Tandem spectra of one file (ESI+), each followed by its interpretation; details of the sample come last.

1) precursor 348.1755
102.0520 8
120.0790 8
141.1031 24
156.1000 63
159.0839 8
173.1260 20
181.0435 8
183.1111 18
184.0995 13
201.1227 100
Ion formula probably C14H26N3O7+. This spectrum alone may not be enough to confirm it. RT = 0.6 min.
Peak formulas, by exact mass: 120.0790 C8H10N+ | 156.1000 C8H14NO2+ | 181.0435 C4H9N2O6+ | 183.1111 C9H15N2O2+ | 201.1227 C9H17N2O3+

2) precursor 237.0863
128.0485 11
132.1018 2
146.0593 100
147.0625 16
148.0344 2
C11H13N2O4+; most likely C11H12N2O4 as [M+H]+. No structure assigned. RT = 0.4 min.
Candidates for C11H12N2O4 [M+H]+, with the chance of each: 3-(3-hydroxy-2-oxo-2,3-dihydro-1H-indol-3-yl)-alanine, NC(CC1(O)C(=O)Nc2ccccc21)C(=O)O, p=22% | Formylkynurenine, NC(CC(=O)c1ccccc1NC=O)C(=O)O, p=11% | other, p=67%
Peak formulas, by exact mass: 128.0485 C9H6N+ | 146.0593 C9H8NO+ (loss of C2H5NO3)

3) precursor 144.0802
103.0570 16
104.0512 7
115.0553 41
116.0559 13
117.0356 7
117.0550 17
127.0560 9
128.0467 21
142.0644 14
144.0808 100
Composition C10H10N+; not identified further. This scan alone may not settle the call. RT = 1.6 min

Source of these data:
Source given for the study: animalia
MS platform: maXis
Preparation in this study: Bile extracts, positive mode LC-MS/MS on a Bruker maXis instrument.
Material: bile
Method: positive mode LC-MS/MS, maXis
Data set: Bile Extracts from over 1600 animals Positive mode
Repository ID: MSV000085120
